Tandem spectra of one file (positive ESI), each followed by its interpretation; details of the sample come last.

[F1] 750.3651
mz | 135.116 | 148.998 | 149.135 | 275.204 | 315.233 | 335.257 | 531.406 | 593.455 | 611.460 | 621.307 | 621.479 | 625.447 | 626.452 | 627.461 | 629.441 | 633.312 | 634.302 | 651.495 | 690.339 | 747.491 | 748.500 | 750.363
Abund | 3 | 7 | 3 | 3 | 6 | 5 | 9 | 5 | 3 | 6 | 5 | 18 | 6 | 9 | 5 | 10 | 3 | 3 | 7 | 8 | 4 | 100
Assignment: Small ions: 149.135 C11H17+. Eluted at 9.8 min.

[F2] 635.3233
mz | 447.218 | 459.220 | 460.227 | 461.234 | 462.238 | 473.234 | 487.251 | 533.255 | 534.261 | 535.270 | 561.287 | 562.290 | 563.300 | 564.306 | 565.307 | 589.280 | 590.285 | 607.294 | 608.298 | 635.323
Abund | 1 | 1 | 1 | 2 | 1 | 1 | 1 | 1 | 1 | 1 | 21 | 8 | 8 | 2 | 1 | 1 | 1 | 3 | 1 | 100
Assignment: Neutral losses: C2H4 to 607.294. Candidate ion formulas, none certain: C37H47O9+, score 0.22. Eluted at 9.9 min.

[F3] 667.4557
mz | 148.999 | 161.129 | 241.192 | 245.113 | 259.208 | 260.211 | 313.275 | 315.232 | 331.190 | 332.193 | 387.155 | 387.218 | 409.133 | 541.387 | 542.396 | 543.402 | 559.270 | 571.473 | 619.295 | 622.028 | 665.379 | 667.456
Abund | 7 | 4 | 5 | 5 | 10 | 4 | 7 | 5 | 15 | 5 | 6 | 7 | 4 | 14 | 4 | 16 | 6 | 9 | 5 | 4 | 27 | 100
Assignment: No confident match or formula. Eluted at 10.0 min.

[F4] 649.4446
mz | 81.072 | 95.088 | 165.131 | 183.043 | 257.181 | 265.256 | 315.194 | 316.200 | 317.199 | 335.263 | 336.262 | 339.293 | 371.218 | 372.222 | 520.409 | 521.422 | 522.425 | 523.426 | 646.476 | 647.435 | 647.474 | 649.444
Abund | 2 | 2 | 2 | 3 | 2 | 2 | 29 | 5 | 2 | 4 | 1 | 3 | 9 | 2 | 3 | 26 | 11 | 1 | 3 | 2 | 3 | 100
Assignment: Small ions: 95.088 C7H11+, 81.072 C6H9+. Eluted at 10.0 min.

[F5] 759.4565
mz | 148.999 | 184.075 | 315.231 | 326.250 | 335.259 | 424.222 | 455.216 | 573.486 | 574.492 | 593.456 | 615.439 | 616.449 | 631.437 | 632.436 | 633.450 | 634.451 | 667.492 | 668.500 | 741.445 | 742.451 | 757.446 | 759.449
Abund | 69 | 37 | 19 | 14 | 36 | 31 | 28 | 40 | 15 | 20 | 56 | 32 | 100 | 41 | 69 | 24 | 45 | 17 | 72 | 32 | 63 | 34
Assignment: Neutral losses: H2O to 741.445. Candidate ion formulas, none certain: C38H68N2O11P+, score 0.11. Eluted at 10.1 min.

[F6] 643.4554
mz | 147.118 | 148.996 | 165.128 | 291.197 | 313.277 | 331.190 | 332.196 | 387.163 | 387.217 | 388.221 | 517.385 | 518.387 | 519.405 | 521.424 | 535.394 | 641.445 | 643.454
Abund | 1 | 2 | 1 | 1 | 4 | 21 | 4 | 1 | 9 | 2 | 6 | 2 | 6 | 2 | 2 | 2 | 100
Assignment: Best ion formula, uncertain: C37H64NaO7+. Eluted at 10.3 min.
Fragment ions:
147.118 C11H15+
165.128 C11H17O+
313.277 C19H37O3+
387.217 C21H32NaO5+
517.385 C30H54NaO5+ (loss of C7H10O2)
643.454 C37H64NaO7+ (precursor)

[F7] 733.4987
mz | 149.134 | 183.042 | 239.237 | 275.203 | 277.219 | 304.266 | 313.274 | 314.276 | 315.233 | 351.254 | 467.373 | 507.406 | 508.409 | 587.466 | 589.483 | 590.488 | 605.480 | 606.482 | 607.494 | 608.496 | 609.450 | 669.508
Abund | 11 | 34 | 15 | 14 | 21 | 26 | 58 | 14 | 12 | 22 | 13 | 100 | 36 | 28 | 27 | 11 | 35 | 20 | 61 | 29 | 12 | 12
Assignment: Small ions: 149.134 C11H17+. Eluted at 10.4 min.

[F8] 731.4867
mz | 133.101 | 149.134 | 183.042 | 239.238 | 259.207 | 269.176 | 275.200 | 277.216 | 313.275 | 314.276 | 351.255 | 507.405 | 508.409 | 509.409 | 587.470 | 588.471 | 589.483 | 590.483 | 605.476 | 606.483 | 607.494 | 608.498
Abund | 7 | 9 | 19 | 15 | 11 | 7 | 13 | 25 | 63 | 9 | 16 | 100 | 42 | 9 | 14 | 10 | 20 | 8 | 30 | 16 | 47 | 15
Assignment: Small ions: 149.134 C11H17+. Candidate ion formulas, none certain: C39H72O10P+, score 0.23. Eluted at 10.4 min.

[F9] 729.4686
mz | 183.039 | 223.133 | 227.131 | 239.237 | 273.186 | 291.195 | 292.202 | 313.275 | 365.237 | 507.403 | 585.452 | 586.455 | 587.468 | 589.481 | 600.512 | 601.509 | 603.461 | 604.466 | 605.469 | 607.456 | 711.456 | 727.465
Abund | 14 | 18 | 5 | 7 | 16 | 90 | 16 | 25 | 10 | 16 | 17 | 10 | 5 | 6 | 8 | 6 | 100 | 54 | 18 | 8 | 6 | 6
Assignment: Candidate ion formulas, none certain: C41H65N2O9+, score 0.32. Eluted at 10.6 min.

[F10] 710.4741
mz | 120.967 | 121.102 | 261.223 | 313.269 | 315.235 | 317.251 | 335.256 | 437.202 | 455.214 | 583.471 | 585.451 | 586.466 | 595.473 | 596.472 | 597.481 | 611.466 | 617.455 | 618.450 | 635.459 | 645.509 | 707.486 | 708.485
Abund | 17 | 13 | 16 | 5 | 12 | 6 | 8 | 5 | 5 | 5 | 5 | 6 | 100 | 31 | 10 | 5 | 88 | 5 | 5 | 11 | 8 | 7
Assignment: Best ion formula, uncertain: C39H69NO8P+. Class: Glycerophospholipids. Eluted at 10.7 min.
Fragment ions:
121.102 C9H13+
261.223 C18H29O+
315.235 C21H31O2+
317.251 C21H33O2+
611.466 C39H63O5+ (loss of H6NO3P)
617.455 C34H66O7P+ (loss of C5H3NO)
618.450 C33H65NO7P+ (loss of C6H4O)

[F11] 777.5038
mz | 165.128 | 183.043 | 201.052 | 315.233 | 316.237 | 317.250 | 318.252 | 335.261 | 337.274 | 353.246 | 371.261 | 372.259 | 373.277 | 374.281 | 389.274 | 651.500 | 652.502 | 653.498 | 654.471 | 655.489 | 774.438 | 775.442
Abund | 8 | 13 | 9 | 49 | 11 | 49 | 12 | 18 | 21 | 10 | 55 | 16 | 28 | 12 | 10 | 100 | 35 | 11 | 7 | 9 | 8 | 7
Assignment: Best ion formula, uncertain: C44H74O9P+. Eluted at 11.0 min.
Fragment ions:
165.128 C11H17O+
183.043 C5H12O5P+
201.052 C5H14O6P+
315.233 C21H31O2+
317.250 C21H33O2+
335.261 C21H35O3+
337.274 C21H37O3+
373.277 C24H37O3+
389.274 C24H37O4+

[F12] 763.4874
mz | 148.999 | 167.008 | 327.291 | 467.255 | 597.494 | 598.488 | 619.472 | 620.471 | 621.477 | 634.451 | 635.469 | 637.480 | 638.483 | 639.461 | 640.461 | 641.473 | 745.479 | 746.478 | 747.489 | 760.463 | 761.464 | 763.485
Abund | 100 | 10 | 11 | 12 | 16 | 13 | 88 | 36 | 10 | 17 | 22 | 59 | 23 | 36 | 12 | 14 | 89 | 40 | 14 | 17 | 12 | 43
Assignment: Neutral losses: H2O to 745.479, C5H7NO3 to 634.451. Eluted at 11.0 min.

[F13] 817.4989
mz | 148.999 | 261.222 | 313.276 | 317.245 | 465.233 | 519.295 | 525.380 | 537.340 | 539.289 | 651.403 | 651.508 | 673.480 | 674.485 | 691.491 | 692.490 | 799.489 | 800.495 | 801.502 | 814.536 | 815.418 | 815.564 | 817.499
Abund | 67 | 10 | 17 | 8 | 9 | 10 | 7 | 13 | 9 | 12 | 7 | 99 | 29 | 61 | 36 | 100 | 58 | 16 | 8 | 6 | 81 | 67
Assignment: Composition C44H75NaO10P+; not identified further. A better scan would help confirm this. Eluted at 11.0 min.

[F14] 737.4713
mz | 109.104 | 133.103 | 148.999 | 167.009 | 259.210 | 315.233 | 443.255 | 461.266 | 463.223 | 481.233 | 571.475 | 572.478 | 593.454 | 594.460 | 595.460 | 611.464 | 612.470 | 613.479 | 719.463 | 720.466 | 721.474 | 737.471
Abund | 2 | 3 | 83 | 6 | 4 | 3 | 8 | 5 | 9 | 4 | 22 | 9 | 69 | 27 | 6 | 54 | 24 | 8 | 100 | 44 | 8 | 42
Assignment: Neutral losses: H2O to 719.463. Candidate ion formulas, none certain: C36H70N2O11P+, score 0.19. Eluted at 11.3 min.

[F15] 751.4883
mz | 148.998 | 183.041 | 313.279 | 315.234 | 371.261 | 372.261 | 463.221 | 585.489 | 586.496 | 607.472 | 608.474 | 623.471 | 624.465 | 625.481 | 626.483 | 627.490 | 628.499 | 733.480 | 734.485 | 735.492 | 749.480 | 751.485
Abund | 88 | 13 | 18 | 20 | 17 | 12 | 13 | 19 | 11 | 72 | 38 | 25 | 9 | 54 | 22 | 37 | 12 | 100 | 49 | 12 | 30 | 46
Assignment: Neutral losses: H2O to 733.480. Candidate ion formulas, none certain: C44H67N2O8+, score 0.12. Eluted at 11.7 min.

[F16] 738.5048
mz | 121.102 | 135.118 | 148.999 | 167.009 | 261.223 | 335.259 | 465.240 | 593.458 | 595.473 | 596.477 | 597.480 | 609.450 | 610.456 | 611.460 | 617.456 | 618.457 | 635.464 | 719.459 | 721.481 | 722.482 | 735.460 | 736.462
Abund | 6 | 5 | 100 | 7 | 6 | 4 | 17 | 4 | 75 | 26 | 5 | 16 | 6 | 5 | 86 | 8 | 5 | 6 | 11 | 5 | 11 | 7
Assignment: Best ion formula, uncertain: C41H73NO8P+. Eluted at 11.7 min.
Fragment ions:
121.102 C9H13+
135.118 C10H15+
261.223 C18H29O+
335.259 C21H35O3+
465.240 C25H38O6P+
617.456 C34H66O7P+ (loss of C7H7NO)
721.481 C41H70O8P+ (loss of NH3)

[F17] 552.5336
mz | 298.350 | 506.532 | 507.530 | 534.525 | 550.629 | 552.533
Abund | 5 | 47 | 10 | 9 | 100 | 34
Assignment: Best ion formula, uncertain: C35H70NO3+. A better scan would help confirm this. Eluted at 12.5 min.

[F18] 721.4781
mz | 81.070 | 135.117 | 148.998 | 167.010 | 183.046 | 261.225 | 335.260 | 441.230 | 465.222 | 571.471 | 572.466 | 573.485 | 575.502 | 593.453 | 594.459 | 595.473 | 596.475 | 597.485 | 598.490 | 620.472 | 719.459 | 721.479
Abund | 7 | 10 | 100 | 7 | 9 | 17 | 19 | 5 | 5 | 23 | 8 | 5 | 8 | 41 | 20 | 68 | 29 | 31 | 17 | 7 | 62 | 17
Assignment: Ion C39H71NaO8P+, likely [M+Na]+ of C39H71O8P; structure open. Eluted at 12.9 min.
Possible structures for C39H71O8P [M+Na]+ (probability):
0.30 CCC=CCC=CCC=CCCCCCCCC(=O)OC(COC(=O)CCCCCCCCCCCCCCC)COP(=O)(O)OCC
0.07 CCC=CCC=CCC=CCCCCCCCCCC(=O)OC(COC(=O)CCCCCCCCCCCCC)COP(=O)(O)OCC
0.04 CCCC=CCC=CCCCCCCCC(=O)OC(COC(=O)CCCCCCCC=CCCCCCCCC)COP(=O)(O)OCC
0.59 something else
Fragment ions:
81.070 C6H9+
135.117 C10H15+
148.998 C2H7NaO4P+
183.046 C12H7O2+
261.225 C18H29O+
721.479 C39H71NaO8P+ (precursor)

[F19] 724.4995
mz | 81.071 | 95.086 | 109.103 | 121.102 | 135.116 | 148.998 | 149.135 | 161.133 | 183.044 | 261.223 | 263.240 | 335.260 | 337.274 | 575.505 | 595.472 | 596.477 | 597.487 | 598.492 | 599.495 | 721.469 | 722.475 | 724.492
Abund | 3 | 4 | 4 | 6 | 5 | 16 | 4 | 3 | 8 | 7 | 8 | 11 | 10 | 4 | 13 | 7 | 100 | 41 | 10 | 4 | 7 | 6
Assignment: Composition C41H72O8P+; not identified further. The selected precursor is its M+1 isotope peak. Eluted at 13.1 min.

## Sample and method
Source given for the study: food metagenome
Acquired on: maXis
Sample metadata: material: Broccoli_raw; extract: ethanol-water (19:1); method: C18 reverse phase UHPLC, ESI positive, Bruker maXis impact HD; food category: food_source_plant; setting: solid material, frozen
Study: GFOP - Food - Beverage - Data set 1
